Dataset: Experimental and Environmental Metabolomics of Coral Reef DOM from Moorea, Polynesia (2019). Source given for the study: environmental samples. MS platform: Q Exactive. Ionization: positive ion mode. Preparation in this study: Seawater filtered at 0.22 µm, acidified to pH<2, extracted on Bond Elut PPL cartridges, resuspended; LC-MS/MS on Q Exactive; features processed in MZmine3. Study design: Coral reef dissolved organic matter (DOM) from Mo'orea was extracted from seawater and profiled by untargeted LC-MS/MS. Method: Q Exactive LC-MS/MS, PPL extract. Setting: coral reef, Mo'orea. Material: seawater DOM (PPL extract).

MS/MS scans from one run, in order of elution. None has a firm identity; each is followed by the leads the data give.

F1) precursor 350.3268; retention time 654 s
SMALL at m/z 185.1537 107.0703 [C4H11O3+] 99.1169.
MEDIUM at m/z 333.3004 [C19H41O4+ (NH3 lost)] 309.2249 273.2215 133.0860.
LARGE at m/z 151.0966 [C6H15O4+] 89.0598 85.1013 [C6H13+].
-> [M+NH4]+ of C19H40O4; a weak lead is 2-[2-(2-tridecoxyethoxy)ethoxy]ethanol, CCCCCCCCCCCCCOCCOCCOCCO or something close to it. Class: Organooxygen compounds. Confidence 0.56.
Candidates for C19H40O4 [M+NH4]+, with the chance of each: 2-[2-(2-tridecoxyethoxy)ethoxy]ethanol, CCCCCCCCCCCCCOCCOCCOCCO: 0.56 | none of these: 0.44

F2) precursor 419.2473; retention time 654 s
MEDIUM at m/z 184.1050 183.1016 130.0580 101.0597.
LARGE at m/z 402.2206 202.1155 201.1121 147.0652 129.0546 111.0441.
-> Likely magnesium adduct ion: MgC17H37N3O7+. Confidence 0.51.

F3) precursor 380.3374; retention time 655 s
SMALL at m/z 287.2584 [C17H35O3+ (C3H11NO2 lost)].
MEDIUM at m/z 380.3322 363.3107 [C20H43O5+ (NH3 lost)] 229.2164 133.0860 131.1068 [C7H15O2+] 117.0910 [C6H13O2+] 85.1013 [C6H13+].
LARGE at m/z 195.1228 [C8H19O5+] 89.0598.
-> Likely 3,6,9,12-Tetraoxatetracosan-1-ol, CCCCCCCCCCCCOCCOCCOCCOCCO or a close isomer (C20H42O5, [M+NH4]+). Class: Organooxygen compounds. Confidence 0.81.
Candidates for C20H42O5 [M+NH4]+, with the chance of each: 3,6,9,12-Tetraoxatetracosan-1-ol, CCCCCCCCCCCCOCCOCCOCCOCCO: 0.81 | 2-[2-[2-[2-(3-methylundecoxy)ethoxy]ethoxy]ethoxy]ethanol, CCCCCCCCC(C)CCOCCOCCOCCOCCO: 0.06 | none of these: 0.13

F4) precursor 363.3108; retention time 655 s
SMALL at m/z 103.0754 [C5H11O2+].
MEDIUM at m/z 346.1581 322.2286 229.2166 [C14H29O2+] 195.1229 [C8H19O5+] 133.0861 117.0911 [C6H13O2+] 85.1014 [C6H13+] 83.0858 [C6H11+].
LARGE at m/z 89.0598.
-> [M+H]+ of C20H42O5; a weak lead is 3,6,9,12-Tetraoxatetracosan-1-ol, CCCCCCCCCCCCOCCOCCOCCOCCO or something close to it. Class: Organooxygen compounds. Confidence 0.56.
Candidates for C20H42O5 [M+H]+, with the chance of each: 3,6,9,12-Tetraoxatetracosan-1-ol, CCCCCCCCCCCCOCCOCCOCCOCCO: 0.29 | 2-[2-[2-[2-(3-methylundecoxy)ethoxy]ethoxy]ethoxy]ethanol, CCCCCCCCC(C)CCOCCOCCOCCOCCO: 0.03 | none of these: 0.68

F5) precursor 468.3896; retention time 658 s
SMALL at m/z 301.2740 117.0910 97.1013.
MEDIUM at m/z 451.3632 [C24H51O7+ (NH3 lost)] 283.1752 [C12H27O7+] 257.2476 [C16H33O2+] 177.1122 85.1013 [C6H13+].
LARGE at m/z 133.0860 89.0598.
-> Likely formula C24H50O7 ([M+NH4]+, ion C24H54NO7+). Class: Organooxygen compounds. Confidence 0.82.
Candidates for C24H50O7 [M+NH4]+, with the chance of each: Hexaethylene glycol monododecyl ether, CCCCCCCCCCCCOCCOCCOCCOCCOCCOCCO: 0.38 | CCCCCCCCCCC(C)OCCOCCOCCOCCOCCOCCO (in silico): 0.05 | none of these: 0.57

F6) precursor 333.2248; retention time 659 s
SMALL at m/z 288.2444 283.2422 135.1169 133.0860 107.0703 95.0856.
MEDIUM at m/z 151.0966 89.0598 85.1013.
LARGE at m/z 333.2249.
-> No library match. No formula scored well. Low-mass fragments fit 151.0966 C6H15O4+, 133.0860 C6H13O3+, 107.0703 C4H11O3+, 89.0598 C4H9O2+, 85.1013 C6H13+.

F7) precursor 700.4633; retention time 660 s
SMALL at m/z 401.2174 [C20H33O8+] 329.1600 [C16H25O7+] 147.0654 [C6H11O4+] 135.1169 [C10H15+] 129.0547 121.1013 [C9H13+] 83.0857 [C6H11+].
MEDIUM at m/z 237.1852 [C15H25O2+] 201.1123 [C10H17O4+].
LARGE at m/z 181.1225 [C11H17O2+].
-> Likely formula C37H62O11 ([M+NH4]+, ion C37H66NO11+). Confidence 0.77.

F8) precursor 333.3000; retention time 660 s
SMALL at m/z 288.2442 187.1484 147.1169 [C11H15+] 121.1013 [C9H13+] 95.0856 [C7H11+].
MEDIUM at m/z 283.2422 133.0860.
LARGE at m/z 151.0966 [C6H15O4+] 89.0598 85.1013 [C6H13+].
-> [M+H]+ of C19H40O4; a weak lead is 2-[2-(2-tridecoxyethoxy)ethoxy]ethanol, CCCCCCCCCCCCCOCCOCCOCCO or something close to it. Class: Organooxygen compounds. Confidence 0.51.
Candidates for C19H40O4 [M+H]+, with the chance of each: 2-[2-(2-tridecoxyethoxy)ethoxy]ethanol, CCCCCCCCCCCCCOCCOCCOCCO: 0.18 | none of these: 0.82

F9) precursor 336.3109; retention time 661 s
SMALL at m/z 286.2611 109.1012 107.0704 [C4H11O3+] 97.1014 95.0856.
MEDIUM at m/z 319.2847 [C18H39O4+ (NH3 lost)] 133.0860 85.1013 [C6H13+].
LARGE at m/z 151.0966 [C6H15O4+] 89.0598.
-> Likely Triethylene Glycol Monododecyl Ether, CCCCCCCCCCCCOCCOCCOCCO or a close isomer (C18H38O4, [M+NH4]+). Class: Organooxygen compounds. Confidence 0.71.
Candidates for C18H38O4 [M+NH4]+, with the chance of each: Triethylene Glycol Monododecyl Ether, CCCCCCCCCCCCOCCOCCOCCO: 0.71 | 2-[2-[2-(10-methylundecoxy)ethoxy]ethoxy]ethanol, CC(C)CCCCCCCCCOCCOCCOCCO: 0.06 | 2-[2-[2-(3-methylundecoxy)ethoxy]ethoxy]ethanol, CCCCCCCCC(C)CCOCCOCCOCCO: 0.05 | 2-[2-[2-(9-methylundecoxy)ethoxy]ethoxy]ethanol, CCC(C)CCCCCCCCOCCOCCOCCO: 0.04 | 2-[2-[2-(5-methylundecoxy)ethoxy]ethoxy]ethanol, CCCCCCC(C)CCCCOCCOCCOCCO: 0.03 | none of these: 0.11

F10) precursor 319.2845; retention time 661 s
MEDIUM at m/z 269.2263 217.1051 203.0897 189.0735 175.0577 161.0421 133.0861 85.1013 [C6H13+].
LARGE at m/z 151.0968 [C6H15O4+] 89.0598.
-> Likely formula C18H38O4 ([M+H]+, ion C18H39O4+). Class: Organooxygen compounds. Confidence 0.83.
Candidates for C18H38O4 [M+H]+, with the chance of each: Triethylene Glycol Monododecyl Ether, CCCCCCCCCCCCOCCOCCOCCO: 0.14 | 2-[2-[2-(5-methylundecoxy)ethoxy]ethoxy]ethanol, CCCCCCC(C)CCCCOCCOCCOCCO: 0.03 | none of these: 0.83

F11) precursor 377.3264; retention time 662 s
SMALL at m/z 332.2132 177.1120 151.0965 [C6H15O4+] 107.0705 [C4H11O3+] 93.0699 [C7H9+].
MEDIUM at m/z 336.2448 85.1013 [C6H13+].
LARGE at m/z 195.1228 [C8H19O5+] 133.0860 89.0598.
-> [M+H]+ of C21H44O5; a weak lead is 2-[2-[2-(2-tridecoxyethoxy)ethoxy]ethoxy]ethanol, CCCCCCCCCCCCCOCCOCCOCCOCCO or something close to it. Class: Organooxygen compounds. Confidence 0.61.
Candidates for C21H44O5 [M+H]+, with the chance of each: 2-[2-[2-(2-tridecoxyethoxy)ethoxy]ethoxy]ethanol, CCCCCCCCCCCCCOCCOCCOCCOCCO: 0.61 | none of these: 0.39

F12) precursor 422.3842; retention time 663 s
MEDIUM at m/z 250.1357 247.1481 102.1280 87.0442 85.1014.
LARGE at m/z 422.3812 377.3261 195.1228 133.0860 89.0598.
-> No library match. No formula scored well. Precursor loses C2H7N to 377.3261. Low-mass fragments fit 133.0860 C6H13O3+, 102.1280 C6H16N+, 89.0598 C4H9O2+, 87.0442 C4H7O2+, 85.1014 C6H13+.

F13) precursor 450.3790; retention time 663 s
MEDIUM at m/z 201.1123 [C10H17O4+] 147.0653 [C6H11O4+] 129.0546 127.1119 [C8H15O+] 115.0754 [C6H11O2+].
LARGE at m/z 215.1280 [C11H19O4+] 161.0811 [C7H13O4+] 145.1225 [C8H17O2+] 143.0705 [C7H11O3+] 111.0441 [C6H7O2+].
-> Best ion formula, uncertain: C24H52NO6+. This scan alone may not settle the call. Confidence 0.72.

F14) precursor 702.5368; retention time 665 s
SMALL at m/z 221.1383 175.0968 131.0706 117.0910 107.0700.
MEDIUM at m/z 503.3073 [C22H47O12+] 177.1123 [C8H17O4+] 87.0442 [C4H7O2+].
LARGE at m/z 133.0860 [C6H13O3+] 89.0598 [C4H9O2+].
-> Best ion formula, uncertain: C35H76NO12+. Confidence 0.58.
Candidates for C35H72O12 [M+NH4]+, with the chance of each: CCCCCCCCCCCCCOCCOCCOCCOCCOCCOCCOCCOCCOCCOCCOCCO: 0.41 | none of these: 0.59

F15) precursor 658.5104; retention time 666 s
SMALL at m/z 377.2833 223.1482 [C17H19+] 221.1544 165.0909 [C10H13O2+] 131.0704.
MEDIUM at m/z 459.2803 [C20H43O11+] 177.1124 [C8H17O4+] 87.0442 [C4H7O2+].
LARGE at m/z 133.0860 [C6H13O3+] 89.0598 [C4H9O2+].
-> Likely formula C33H68O11 ([M+NH4]+, ion C33H72NO11+). Class: Organooxygen compounds. Confidence 0.77.
Candidates for C33H68O11 [M+NH4]+, with the chance of each: C13-Alcohol-10-ethoxylate, CCCCCCCCCCCCCOCCOCCOCCOCCOCCOCCOCCOCCOCCOCCO: 0.23 | CCCCCCCCCCCC(C)OCCOCCOCCOCCOCCOCCOCCOCCOCCOCCO: 0.20 | CC(C)CCCCCCCCCCOCCOCCOCCOCCOCCOCCOCCOCCOCCOCCO: 0.05 | none of these: 0.52

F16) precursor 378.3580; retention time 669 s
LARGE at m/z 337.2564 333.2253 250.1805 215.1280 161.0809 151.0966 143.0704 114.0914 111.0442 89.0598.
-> Composition C21H48NO4+; not identified further.

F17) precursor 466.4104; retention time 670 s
SMALL at m/z 171.1383 [C10H19O2+] 133.1013 [C10H13+].
MEDIUM at m/z 255.2327 [C16H31O2+] 253.1799 [C15H25O3+] 177.1124 151.0968 [C6H15O4+] 95.0856 [C7H11+].
LARGE at m/z 239.1491 [C10H23O6+] 133.0860 89.0598.
-> Likely formula C25H52O6 ([M+NH4]+, ion C25H56NO6+). Confidence 0.86.
Candidates for C25H52O6 [M+NH4]+, with the chance of each: CCCCCCCCCCCCCCCOCCOCCOCCOCCOCCO: 0.22 | CCCCCCCCCCCCCC(C)OCCOCCOCCOCCOCCO (in silico): 0.04 | none of these: 0.74

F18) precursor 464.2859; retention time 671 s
MEDIUM at m/z 401.2177 [C20H33O8+ (C2H9NO lost)] 329.1609 247.1697 [C16H23O2+] 183.1019 [C10H15O3+] 111.0441 [C6H7O2+] 101.0599 [C5H9O2+].
LARGE at m/z 201.1123 [C10H17O4+] 171.1382 [C10H19O2+] 147.0654 [C6H11O4+] 129.0547.
-> Likely formula C22H38O9 ([M+NH4]+, ion C22H42NO9+). Confidence 0.79.

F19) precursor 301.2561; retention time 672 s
SMALL at m/z 111.1168 [C8H15+] 105.0370 [C4H9OS+] 95.0856 [C7H11+] 91.0212 [C3H7OS+] 85.1014 [C6H13+] 81.0701 [C6H9+] 77.0058 [C2H5OS+].
MEDIUM at m/z 97.1013 [C7H13+] 83.0857 [C6H11+].
LARGE at m/z 301.2562 [C18H37OS+ precursor].
-> Likely formula C18H36OS ([M+H]+, ion C18H37OS+). Confidence 0.76.

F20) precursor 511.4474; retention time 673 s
MEDIUM at m/z 416.3541 298.2747 [C18H36NO2+] 280.2633 [C18H34NO+] 245.2265 [C18H29+] 156.1019 [C8H14NO2+] 109.1010 [C8H13+] 101.0598 [C5H9O2+] 95.0855 [C7H11+].
LARGE at m/z 172.1333 [C9H18NO2+] 154.1228 [C9H16NO+].
-> Best ion formula, uncertain: C30H59N2O4+. Confidence 0.82.

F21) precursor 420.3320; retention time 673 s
MEDIUM at m/z 130.0581.
LARGE at m/z 403.2233 203.1174 202.1156 201.1121 [C10H17O4+] 171.1380 [C10H19O2+] 147.0652 [C6H11O4+] 129.0546 111.0441 [C6H7O2+] 101.0598 [C5H9O2+].
-> Best ion formula, uncertain: C22H46NO6+. Class: Fatty Acyls. Confidence 0.85.
Candidates for C22H42O6 [M+NH4]+, with the chance of each: Span 40, CCCCCCCCCCCCCCCC(=O)OCC(O)C1OCC(O)C1O: 0.08 | 6-[10-(2-butoxyethoxy)decoxy]-6-oxohexanoic acid, CCCCOCCOCCCCCCCCCCOC(=O)CCCCC(=O)O: 0.03 | none of these: 0.89

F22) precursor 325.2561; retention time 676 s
SMALL at m/z 275.2735 [C20H35+ (H2OS lost)] 149.1327 [C11H17+] 137.1327 [C10H17+] 123.1169 [C9H15+] 97.1013 [C7H13+] 83.0857 [C6H11+] 81.0701 [C6H9+].
MEDIUM at m/z 109.1013 [C8H13+] 95.0856 [C7H11+].
LARGE at m/z 325.2565 [C20H37OS+ precursor].
-> Best ion formula, uncertain: C20H37OS+. Confidence 0.53.

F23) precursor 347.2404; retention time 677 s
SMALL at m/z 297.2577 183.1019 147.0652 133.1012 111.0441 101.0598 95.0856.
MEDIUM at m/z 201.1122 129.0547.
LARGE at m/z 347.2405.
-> Likely magnesium adduct ion: MgC18H36O3Na+. Confidence 0.65.

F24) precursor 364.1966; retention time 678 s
SMALL at m/z 329.1599 [C16H25O7+ (H2O + NH3 lost)] 323.2410 154.1226 [C9H16NO+] 83.0493 [C5H7O+].
MEDIUM at m/z 183.1017 [C10H15O3+] 101.0598 [C5H9O2+].
LARGE at m/z 201.1122 [C10H17O4+] 147.0653 [C6H11O4+] 129.0547 111.0441 [C6H7O2+].
-> [M+NH4]+ of C16H26O8; a weak lead is 6-[4-(5-carboxypentanoyloxy)butoxy]-6-oxohexanoic acid, O=C(O)CCCCC(=O)OCCCCOC(=O)CCCCC(=O)O or something close to it. Class: Carboxylic acids and derivatives. Confidence 0.51.
Candidates for C16H26O8 [M+NH4]+, with the chance of each: 6-[4-(5-carboxypentanoyloxy)butoxy]-6-oxohexanoic acid, O=C(O)CCCCC(=O)OCCCCOC(=O)CCCCC(=O)O: 0.37 | 6-[3-(5-carboxypentanoyloxy)butoxy]-6-oxohexanoic acid, CC(CCOC(=O)CCCCC(=O)O)OC(=O)CCCCC(=O)O: 0.15 | none of these: 0.48

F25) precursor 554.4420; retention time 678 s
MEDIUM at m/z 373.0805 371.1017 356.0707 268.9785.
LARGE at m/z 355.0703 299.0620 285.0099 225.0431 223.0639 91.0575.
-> Likely siloxane background ion. Confidence 0.95.

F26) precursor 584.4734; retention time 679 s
SMALL at m/z 327.2015 283.1757 239.1485 221.1388 131.0701 87.0442 [C4H7O2+].
MEDIUM at m/z 371.2278 [C16H35O9+] 177.1122 [C8H17O4+].
LARGE at m/z 133.0860 [C6H13O3+] 89.0598 [C4H9O2+].
-> [M+NH4]+ of C30H62O9; a weak lead is CCCCCCCCCCCCCCOCCOCCOCCOCCOCCOCCOCCOCCO or something close to it. Class: Organooxygen compounds. Confidence 0.60.
Candidates for C30H62O9 [M+NH4]+, with the chance of each: CCCCCCCCCCCCCCOCCOCCOCCOCCOCCOCCOCCOCCO: 0.60 | none of these: 0.40

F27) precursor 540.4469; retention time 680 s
SMALL at m/z 283.1752 239.1491 [C10H23O6+] 221.1384 131.0701 101.0597 87.0443.
MEDIUM at m/z 177.1122.
LARGE at m/z 327.2016 [C14H31O8+] 133.0860 89.0598.
-> [M+NH4]+ of C28H58O8; a weak lead is CCCCCCCCCCCCCCOCCOCCOCCOCCOCCOCCOCCO or something close to it. Class: Organooxygen compounds. Confidence 0.61.
Candidates for C28H58O8 [M+NH4]+, with the chance of each: CCCCCCCCCCCCCCOCCOCCOCCOCCOCCOCCOCCO: 0.61 | none of these: 0.39

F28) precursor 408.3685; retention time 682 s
SMALL at m/z 408.3674 [C22H50NO5+ precursor] 257.2481 131.1068 107.0703 [C4H11O3+] 85.1014 [C6H13+].
MEDIUM at m/z 177.1122 151.0967 [C6H15O4+].
LARGE at m/z 195.1228 [C8H19O5+] 133.0860 89.0598.
-> [M+NH4]+ of C22H46O5; a weak lead is 2-[2-[2-(2-tetradecoxyethoxy)ethoxy]ethoxy]ethanol, CCCCCCCCCCCCCCOCCOCCOCCOCCO or something close to it. Class: Organooxygen compounds. Confidence 0.64.
Candidates for C22H46O5 [M+NH4]+, with the chance of each: 2-[2-[2-(2-tetradecoxyethoxy)ethoxy]ethoxy]ethanol, CCCCCCCCCCCCCCOCCOCCOCCOCCO: 0.64 | none of these: 0.36

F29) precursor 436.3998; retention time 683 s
MEDIUM at m/z 329.1597 183.1017 154.1229 [C9H16NO+] 101.0598 [C5H9O2+] 89.0598.
LARGE at m/z 201.1123 195.1229 [C8H19O5+] 147.0653 [C6H11O4+] 129.0547 111.0441 [C6H7O2+].
-> Best ion formula, uncertain: C24H54NO5+. Confidence 0.89.

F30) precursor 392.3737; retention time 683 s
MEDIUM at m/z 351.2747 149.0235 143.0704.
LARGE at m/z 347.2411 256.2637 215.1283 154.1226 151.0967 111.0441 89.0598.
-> Best ion formula, uncertain: C22H50NO4+.
